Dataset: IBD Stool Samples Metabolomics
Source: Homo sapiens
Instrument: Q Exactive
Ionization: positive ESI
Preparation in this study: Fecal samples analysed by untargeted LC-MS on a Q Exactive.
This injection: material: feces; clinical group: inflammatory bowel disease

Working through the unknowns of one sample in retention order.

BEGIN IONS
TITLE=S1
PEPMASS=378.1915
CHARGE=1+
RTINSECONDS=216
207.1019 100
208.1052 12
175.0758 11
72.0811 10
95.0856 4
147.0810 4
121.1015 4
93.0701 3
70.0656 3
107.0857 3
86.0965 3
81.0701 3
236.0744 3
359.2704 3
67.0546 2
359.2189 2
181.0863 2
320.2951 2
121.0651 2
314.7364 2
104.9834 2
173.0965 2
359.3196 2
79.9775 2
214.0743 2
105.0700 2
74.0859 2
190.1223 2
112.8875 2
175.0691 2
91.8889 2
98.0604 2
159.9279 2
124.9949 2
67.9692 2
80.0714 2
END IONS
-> Likely formula C20H24O6 ([M+NH4]+, ion C20H28NO6+).
Peak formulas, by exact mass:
- 95.0856: C7H11+
- 175.0758: C11H11O2+
- 207.1019: C12H15O3+
Possible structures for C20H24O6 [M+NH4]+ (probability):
- COc1cc(C2CC(C)c3cc(OC)c(O)c(OC)c32)cc(OC)c1O, p=17%
- COc1cc(C=CC(C)c2cc(OC)c(O)c(OC)c2)cc(OC)c1O, p=9%
- COc1cc(C2CCCc3cc(OC)c(O)c(OC)c32)cc(OC)c1O (in silico), p=3%
- something else, p=71%

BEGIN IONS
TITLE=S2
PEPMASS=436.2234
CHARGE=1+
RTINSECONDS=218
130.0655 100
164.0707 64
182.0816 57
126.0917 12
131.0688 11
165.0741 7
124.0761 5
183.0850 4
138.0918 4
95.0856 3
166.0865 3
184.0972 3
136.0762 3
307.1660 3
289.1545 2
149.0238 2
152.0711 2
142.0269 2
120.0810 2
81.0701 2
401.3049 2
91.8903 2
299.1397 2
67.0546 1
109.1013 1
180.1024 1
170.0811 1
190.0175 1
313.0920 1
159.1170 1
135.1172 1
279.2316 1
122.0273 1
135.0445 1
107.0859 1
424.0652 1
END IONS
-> Best ion formula, uncertain: C25H30N3O4+.
Peak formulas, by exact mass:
- 124.0761: C7H10NO+
- 126.0917: C7H12NO+
- 130.0655: C9H8N+
- 164.0707: C9H10NO2+
- 182.0816: C9H12NO3+

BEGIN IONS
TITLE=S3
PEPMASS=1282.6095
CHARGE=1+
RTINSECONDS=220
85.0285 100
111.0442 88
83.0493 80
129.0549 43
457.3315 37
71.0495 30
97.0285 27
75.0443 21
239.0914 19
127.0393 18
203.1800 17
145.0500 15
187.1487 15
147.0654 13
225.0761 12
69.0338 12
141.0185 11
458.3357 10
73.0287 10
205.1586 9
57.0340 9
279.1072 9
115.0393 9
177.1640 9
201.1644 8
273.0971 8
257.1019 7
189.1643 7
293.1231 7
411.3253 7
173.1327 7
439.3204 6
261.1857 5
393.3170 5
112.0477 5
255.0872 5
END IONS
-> Likely formula C34H40N4O8 ([2M+NH4]+, ion C68H84N9O16+). Another ion of the same compound would help confirm this.
Peak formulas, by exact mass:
- 57.0340: C3H5O+
- 69.0338: C4H5O+
- 71.0495: C4H7O+
- 73.0287: C3H5O2+
- 75.0443: C3H7O2+
- 83.0493: C5H7O+
- 85.0285: C4H5O2+
- 97.0285: C5H5O2+
- 111.0442: C6H7O2+
- 115.0393: C5H7O3+
- 127.0393: C6H7O3+
- 129.0549: C6H9O3+
- 141.0185: C6H5O4+
- 145.0500: C6H9O4+
- 147.0654: C6H11O4+
- 173.1327: C13H17+
- 177.1640: C13H21+
- 187.1487: C14H19+
- 189.1643: C14H21+
- 201.1644: C15H21+
- 203.1800: C15H23+
- 205.1586: C14H21O+
- 225.0761: C11H13O5+
- 239.0914: C12H15O5+
- 257.1019: C12H17O6+
- 261.1857: C17H25O2+
- 273.0971: C12H17O7+
- 279.1072: C11H19O8+
- 293.1231: C12H21O8+
- 393.3170: C28H41O+
- 439.3204: C29H43O3+
- 457.3315: C29H45O4+

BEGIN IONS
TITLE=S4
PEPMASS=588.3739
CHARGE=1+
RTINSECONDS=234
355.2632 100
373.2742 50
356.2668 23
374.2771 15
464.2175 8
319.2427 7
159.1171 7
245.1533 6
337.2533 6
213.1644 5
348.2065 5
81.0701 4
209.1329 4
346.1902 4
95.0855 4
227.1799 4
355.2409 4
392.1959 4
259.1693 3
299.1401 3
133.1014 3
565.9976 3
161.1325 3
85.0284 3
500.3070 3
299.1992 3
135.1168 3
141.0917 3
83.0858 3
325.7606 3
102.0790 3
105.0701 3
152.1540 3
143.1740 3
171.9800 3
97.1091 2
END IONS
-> Likely formula C30H50O10 ([M+NH4]+, ion C30H54NO10+). Some main peaks are unassigned, so the spectrum may be mixed.

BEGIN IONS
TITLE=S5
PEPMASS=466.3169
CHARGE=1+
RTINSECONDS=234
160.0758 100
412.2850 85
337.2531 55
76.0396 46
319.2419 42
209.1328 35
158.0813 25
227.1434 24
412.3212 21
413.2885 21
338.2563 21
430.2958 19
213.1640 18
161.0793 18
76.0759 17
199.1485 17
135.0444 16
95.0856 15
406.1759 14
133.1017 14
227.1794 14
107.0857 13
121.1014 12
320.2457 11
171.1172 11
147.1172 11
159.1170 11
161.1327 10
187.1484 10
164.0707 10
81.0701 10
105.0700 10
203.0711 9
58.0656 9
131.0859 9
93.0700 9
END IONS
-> [M+H]+ of C26H43NO6; best candidate, uncertain: glycocholic acid, CC(CCC(=O)NCC(=O)O)C1CCC2C3C(O)CC4CC(O)CCC4(C)C3CC(O)C12C.
Peak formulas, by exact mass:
- 58.0656: C3H8N+
- 76.0396: C2H6NO2+
- 76.0759: C3H10NO+
- 81.0701: C6H9+
- 93.0700: C7H9+
- 95.0856: C7H11+
- 105.0700: C8H9+
- 107.0857: C8H11+
- 121.1014: C9H13+
- 131.0859: C10H11+
- 133.1017: C10H13+
- 135.0444: C8H7O2+
- 147.1172: C11H15+
- 158.0813: C7H12NO3+
- 159.1170: C12H15+
- 160.0758: C10H10NO+
- 161.1327: C12H17+
- 164.0707: C9H10NO2+
- 171.1172: C13H15+
- 187.1484: C14H19+
- 199.1485: C15H19+
- 203.0711: C12H11O3+
- 209.1328: C16H17+
- 213.1640: C16H21+
- 227.1434: C16H19O+
- 227.1794: C17H23+
- 319.2419: C24H31+
- 337.2531: C24H33O+
- 412.2850: C26H38NO3+
- 430.2958: C26H40NO4+
Possible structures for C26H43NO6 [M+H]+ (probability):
- glycocholic acid, CC(CCC(=O)NCC(=O)O)C1CCC2C3C(O)CC4CC(O)CCC4(C)C3CC(O)C12C, p=52%
- CC(CCC(=O)NCC(=O)O)C1CCC2C3(O)CCC4CC(O)CCC4(C)C3CC(O)C12C, p=7%
- glycohyocholic acid, CC(CCC(=O)NCC(=O)O)C1CCC2C3C(O)C(O)C4CC(O)CCC4(C)C3CCC12C, p=6%
- something else, p=35%

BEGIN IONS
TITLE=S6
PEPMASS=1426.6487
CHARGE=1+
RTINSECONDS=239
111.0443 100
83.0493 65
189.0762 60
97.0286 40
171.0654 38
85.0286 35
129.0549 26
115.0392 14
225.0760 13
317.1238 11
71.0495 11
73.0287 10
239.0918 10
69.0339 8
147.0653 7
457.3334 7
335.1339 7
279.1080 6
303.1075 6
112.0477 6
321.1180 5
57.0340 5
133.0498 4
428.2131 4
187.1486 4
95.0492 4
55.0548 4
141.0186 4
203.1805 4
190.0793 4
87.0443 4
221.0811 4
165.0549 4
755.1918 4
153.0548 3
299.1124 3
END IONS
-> Small ions: 171.0654 C8H11O4+, 147.0653 C6H11O4+, 129.0549 C6H9O3+, 115.0392 C5H7O3+, 111.0443 C6H7O2+, 97.0286 C5H5O2+, 85.0286 C4H5O2+, 83.0493 C5H7O+, 73.0287 C3H5O2+, 71.0495 C4H7O+, 69.0339 C4H5O+, 57.0340 C3H5O+. No confident formula. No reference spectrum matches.

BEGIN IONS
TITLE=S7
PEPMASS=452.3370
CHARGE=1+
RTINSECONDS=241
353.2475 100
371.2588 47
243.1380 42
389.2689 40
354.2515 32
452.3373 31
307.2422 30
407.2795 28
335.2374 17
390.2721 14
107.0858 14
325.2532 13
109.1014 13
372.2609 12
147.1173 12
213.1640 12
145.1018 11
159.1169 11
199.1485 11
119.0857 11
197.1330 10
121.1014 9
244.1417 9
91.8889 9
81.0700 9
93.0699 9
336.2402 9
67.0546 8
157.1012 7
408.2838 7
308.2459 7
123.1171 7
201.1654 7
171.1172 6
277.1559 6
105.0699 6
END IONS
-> Likely formula C26H42O5 ([M+NH4]+, ion C26H46NO5+).
Peak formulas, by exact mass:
- 67.0546: C5H7+
- 81.0700: C6H9+
- 93.0699: C7H9+
- 105.0699: C8H9+
- 107.0858: C8H11+
- 109.1014: C8H13+
- 119.0857: C9H11+
- 121.1014: C9H13+
- 123.1171: C9H15+
- 145.1018: C11H13+
- 147.1173: C11H15+
- 157.1012: C12H13+
- 159.1169: C12H15+
- 171.1172: C13H15+
- 197.1330: C15H17+
- 199.1485: C15H19+
- 213.1640: C16H21+
- 243.1380: C16H19O2+
- 307.2422: C23H31+
- 325.2532: C23H33O+
- 335.2374: C24H31O+
- 353.2475: C24H33O2+
- 371.2588: C24H35O3+
- 389.2689: C24H37O4+
- 407.2795: C24H39O5+
- 452.3373: C26H46NO5+ (precursor)
Possible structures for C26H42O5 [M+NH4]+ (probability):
- CCOC(=O)CCC(C)C1CCC2C3C(O)CC4CC(O)CCC4(C)C3CC(=O)C12C (in silico), p=19%
- COC(=O)CCC(C)C1CCC2C3C(OC)CC4CC(O)CCC4(C)C3CC(=O)C12C, p=3%
- something else, p=78%

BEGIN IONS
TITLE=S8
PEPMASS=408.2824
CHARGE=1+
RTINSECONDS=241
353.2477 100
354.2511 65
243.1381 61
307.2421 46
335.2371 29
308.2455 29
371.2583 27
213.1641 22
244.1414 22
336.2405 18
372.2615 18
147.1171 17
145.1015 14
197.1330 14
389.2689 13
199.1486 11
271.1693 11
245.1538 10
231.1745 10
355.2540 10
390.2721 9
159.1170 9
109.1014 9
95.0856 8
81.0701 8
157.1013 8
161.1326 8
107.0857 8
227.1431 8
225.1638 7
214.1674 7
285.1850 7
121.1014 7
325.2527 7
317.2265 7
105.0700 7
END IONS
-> [M+H]+ of C24H38O5; best candidate, uncertain: 3-alpha-7-beta-12-keto, CC(CCC(=O)O)C1CCC2C3C(O)CC4CC(O)CCC4(C)C3CC(=O)C12C. What was isolated is the M+1 isotope of that ion.

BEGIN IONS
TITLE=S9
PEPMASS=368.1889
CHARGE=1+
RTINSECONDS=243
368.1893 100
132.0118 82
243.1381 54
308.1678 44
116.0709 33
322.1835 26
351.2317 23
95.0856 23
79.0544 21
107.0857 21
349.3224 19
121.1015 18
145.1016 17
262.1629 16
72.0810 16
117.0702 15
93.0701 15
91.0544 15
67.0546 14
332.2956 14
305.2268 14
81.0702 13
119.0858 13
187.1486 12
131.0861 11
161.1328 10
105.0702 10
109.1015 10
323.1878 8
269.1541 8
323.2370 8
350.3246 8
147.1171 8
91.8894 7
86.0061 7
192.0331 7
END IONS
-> Likely formula C19H29NO4S ([M+H]+, ion C19H30NO4S+).
Peak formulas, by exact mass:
- 67.0546: C5H7+
- 72.0810: C4H10N+
- 79.0544: C6H7+
- 81.0702: C6H9+
- 86.0061: C3H4NS+
- 91.0544: C7H7+
- 93.0701: C7H9+
- 95.0856: C7H11+
- 105.0702: C8H9+
- 107.0857: C8H11+
- 109.1015: C8H13+
- 116.0709: C5H10NO2+
- 117.0702: C9H9+
- 119.0858: C9H11+
- 121.1015: C9H13+
- 131.0861: C10H11+
- 132.0118: C4H6NO2S+
- 145.1016: C11H13+
- 147.1171: C11H15+
- 161.1328: C12H17+
- 187.1486: C14H19+
- 192.0331: C6H10NO4S+
- 243.1381: C16H19O2+
- 262.1629: C16H24NS+
- 269.1541: C18H21O2+
- 308.1678: C17H26NO2S+
- 322.1835: C18H28NO2S+
- 368.1893: C19H30NO4S+ (precursor)

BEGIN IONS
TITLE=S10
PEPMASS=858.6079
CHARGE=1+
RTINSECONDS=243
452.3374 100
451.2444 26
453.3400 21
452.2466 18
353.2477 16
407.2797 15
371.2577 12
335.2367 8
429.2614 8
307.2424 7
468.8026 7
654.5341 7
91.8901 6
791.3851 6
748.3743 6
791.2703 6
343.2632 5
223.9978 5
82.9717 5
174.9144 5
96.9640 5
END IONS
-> Best ion formula, uncertain: C50H84NO10+. Another ion of the same compound would help confirm this.
Peak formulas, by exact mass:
- 307.2424: C23H31+
- 335.2367: C24H31O+
- 343.2632: C23H35O2+
- 353.2477: C24H33O2+
- 371.2577: C24H35O3+
- 407.2797: C24H39O5+
- 452.3374: C26H46NO5+

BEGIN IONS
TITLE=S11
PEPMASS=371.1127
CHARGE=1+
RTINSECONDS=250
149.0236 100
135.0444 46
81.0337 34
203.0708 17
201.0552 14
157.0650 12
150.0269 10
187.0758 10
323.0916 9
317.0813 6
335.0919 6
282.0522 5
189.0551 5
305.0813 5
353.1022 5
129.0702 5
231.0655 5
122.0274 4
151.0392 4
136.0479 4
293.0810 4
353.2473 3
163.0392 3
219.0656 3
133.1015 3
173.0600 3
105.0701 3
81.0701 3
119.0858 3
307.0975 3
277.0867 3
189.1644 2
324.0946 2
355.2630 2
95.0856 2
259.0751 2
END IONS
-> [M+H]+ of C20H18O7; a weak lead is OC1OCC2C(c3ccc4c(c3)OCO4)OC(c3ccc4c(c3)OCO4)C12 or something close to it. Likely class: Furanoid lignans.
Peak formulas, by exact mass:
- 81.0337: C5H5O+
- 129.0702: C10H9+
- 135.0444: C8H7O2+
- 149.0236: C8H5O3+
- 157.0650: C11H9O+
- 187.0758: C12H11O2+
- 189.0551: C11H9O3+
- 201.0552: C12H9O3+
- 203.0708: C12H11O3+
- 231.0655: C13H11O4+
- 305.0813: C19H13O4+
- 317.0813: C20H13O4+
- 323.0916: C19H15O5+
- 335.0919: C20H15O5+
- 353.1022: C20H17O6+
Possible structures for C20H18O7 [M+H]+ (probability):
- Sesaminone, O=C(c1ccc2c(c1)OCO2)C1COC(c2ccc3c(c2)OCO3)C1CO, p=15%
- 4-Hydroxysesamin, OC1OC(c2ccc3c(c2)OCO3)C2COC(c3ccc4c(c3)OCO4)C12, p=9%
- paulownin, OC12COC(c3ccc4c(c3)OCO4)C1COC2c1ccc2c(c1)OCO2, p=7%
- OC1OCC2C(c3ccc4c(c3)OCO4)OC(c3ccc4c(c3)OCO4)C12, p=3%
- OC1(c2ccc3c(c2)OCO3)OCC2C(c3ccc4c(c3)OCO4)OCC21 (in silico), p=3%
- something else, p=63%

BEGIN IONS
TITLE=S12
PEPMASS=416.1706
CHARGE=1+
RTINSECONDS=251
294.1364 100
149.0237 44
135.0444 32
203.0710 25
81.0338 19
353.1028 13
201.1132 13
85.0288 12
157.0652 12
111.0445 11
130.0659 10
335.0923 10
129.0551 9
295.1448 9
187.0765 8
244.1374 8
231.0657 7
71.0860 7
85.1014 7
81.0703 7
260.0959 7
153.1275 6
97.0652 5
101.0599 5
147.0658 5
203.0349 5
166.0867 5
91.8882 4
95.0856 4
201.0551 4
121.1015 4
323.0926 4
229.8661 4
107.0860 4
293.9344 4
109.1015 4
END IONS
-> Best ion formula, uncertain: C22H26NO7+.
Peak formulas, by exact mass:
- 71.0860: C5H11+
- 81.0338: C5H5O+
- 81.0703: C6H9+
- 85.0288: C4H5O2+
- 85.1014: C6H13+
- 95.0856: C7H11+
- 97.0652: C6H9O+
- 101.0599: C5H9O2+
- 107.0860: C8H11+
- 109.1015: C8H13+
- 111.0445: C6H7O2+
- 121.1015: C9H13+
- 129.0551: C6H9O3+
- 130.0659: C9H8N+
- 135.0444: C8H7O2+
- 147.0658: C6H11O4+
- 149.0237: C8H5O3+
- 153.1275: C10H17O+
- 157.0652: C11H9O+
- 166.0867: C9H12NO2+
- 187.0765: C12H11O2+
- 201.0551: C12H9O3+
- 201.1132: C10H17O4+
- 203.0349: C11H7O4+
- 203.0710: C12H11O3+
- 231.0657: C13H11O4+
- 323.0926: C19H15O5+
- 335.0923: C20H15O5+
- 353.1028: C20H17O6+

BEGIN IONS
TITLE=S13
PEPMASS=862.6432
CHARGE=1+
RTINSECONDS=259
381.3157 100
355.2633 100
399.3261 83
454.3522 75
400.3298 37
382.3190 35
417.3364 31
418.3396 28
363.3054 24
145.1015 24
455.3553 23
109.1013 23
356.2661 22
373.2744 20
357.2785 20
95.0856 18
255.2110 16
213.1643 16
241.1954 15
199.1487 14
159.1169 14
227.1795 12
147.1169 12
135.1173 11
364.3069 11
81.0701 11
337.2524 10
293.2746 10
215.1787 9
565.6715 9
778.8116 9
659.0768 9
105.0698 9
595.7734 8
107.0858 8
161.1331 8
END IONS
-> Small ions: 161.1331 C12H17+, 159.1169 C12H15+, 147.1169 C11H15+, 145.1015 C11H13+, 135.1173 C10H15+, 109.1013 C8H13+, 107.0858 C8H11+, 105.0698 C8H9+, 95.0856 C7H11+, 81.0701 C6H9+. No confident formula. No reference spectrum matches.

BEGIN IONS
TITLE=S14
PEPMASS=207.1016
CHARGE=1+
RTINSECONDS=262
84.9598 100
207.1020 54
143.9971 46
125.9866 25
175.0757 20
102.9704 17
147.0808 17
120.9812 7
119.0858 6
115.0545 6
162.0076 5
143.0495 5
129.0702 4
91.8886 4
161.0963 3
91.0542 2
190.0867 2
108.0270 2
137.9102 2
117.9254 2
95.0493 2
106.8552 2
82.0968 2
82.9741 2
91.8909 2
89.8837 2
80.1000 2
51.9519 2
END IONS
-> Best ion formula, uncertain: C12H15O3+. This spectrum alone may not be enough to confirm it. Some main peaks are unassigned, so the spectrum may be mixed.

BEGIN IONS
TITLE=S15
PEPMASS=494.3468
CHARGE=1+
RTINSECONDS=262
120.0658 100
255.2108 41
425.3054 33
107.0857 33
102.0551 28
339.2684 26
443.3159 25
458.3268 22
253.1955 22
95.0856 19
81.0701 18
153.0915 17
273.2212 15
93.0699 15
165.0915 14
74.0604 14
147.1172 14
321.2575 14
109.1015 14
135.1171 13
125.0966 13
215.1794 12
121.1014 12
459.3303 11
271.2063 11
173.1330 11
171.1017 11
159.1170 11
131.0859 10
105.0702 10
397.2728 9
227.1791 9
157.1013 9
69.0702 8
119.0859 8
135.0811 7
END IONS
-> [M+H]+ of C28H47NO6; a weak lead is Thr-UDCA, CC(O)C(NC(=O)CCC(C)C1CCC2C3C(O)CC4CC(O)CCC4(C)C3CCC12C)C(=O)O or something close to it.
Peak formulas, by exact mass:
- 69.0702: C5H9+
- 74.0604: C3H8NO+
- 81.0701: C6H9+
- 93.0699: C7H9+
- 95.0856: C7H11+
- 102.0551: C4H8NO2+
- 105.0702: C8H9+
- 107.0857: C8H11+
- 109.1015: C8H13+
- 119.0859: C9H11+
- 120.0658: C4H10NO3+
- 121.1014: C9H13+
- 125.0966: C8H13O+
- 131.0859: C10H11+
- 135.0811: C9H11O+
- 135.1171: C10H15+
- 147.1172: C11H15+
- 153.0915: C9H13O2+
- 157.1013: C12H13+
- 159.1170: C12H15+
- 165.0915: C10H13O2+
- 171.1017: C9H15O3+
- 173.1330: C13H17+
- 215.1794: C16H23+
- 227.1791: C17H23+
- 253.1955: C19H25+
- 255.2108: C19H27+
- 271.2063: C19H27O+
- 273.2212: C19H29O+
- 458.3268: C28H44NO4+

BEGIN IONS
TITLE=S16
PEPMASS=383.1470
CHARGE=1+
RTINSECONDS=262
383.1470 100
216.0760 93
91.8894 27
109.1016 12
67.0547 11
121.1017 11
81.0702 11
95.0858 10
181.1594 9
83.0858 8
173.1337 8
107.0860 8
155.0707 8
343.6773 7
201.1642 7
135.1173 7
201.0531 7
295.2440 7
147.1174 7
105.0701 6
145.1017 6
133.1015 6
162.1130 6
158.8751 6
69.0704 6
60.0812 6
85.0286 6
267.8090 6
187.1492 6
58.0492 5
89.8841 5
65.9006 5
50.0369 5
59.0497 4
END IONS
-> Best ion formula, uncertain: C20H24NaO6+.
Peak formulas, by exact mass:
- 59.0497: C3H7O+
- 67.0547: C5H7+
- 69.0704: C5H9+
- 81.0702: C6H9+
- 83.0858: C6H11+
- 85.0286: C4H5O2+
- 95.0858: C7H11+
- 105.0701: C8H9+
- 107.0860: C8H11+
- 109.1016: C8H13+
- 121.1017: C9H13+
- 133.1015: C10H13+
- 135.1173: C10H15+
- 145.1017: C11H13+
- 147.1174: C11H15+
- 155.0707: C8H11O3+
- 173.1337: C13H17+
- 181.1594: C12H21O+
- 187.1492: C14H19+
- 201.0531: C10H10NaO3+
- 201.1642: C15H21+
- 216.0760: C11H13NaO3+•
- 383.1470: C20H24NaO6+ (precursor)
Possible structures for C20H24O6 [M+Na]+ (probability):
- Triptolide, CC(C)C12OC1C1OC13C1(C)CCC4=C(COC4=O)C1CC1OC13C2O, p=11%
- something else, p=89%
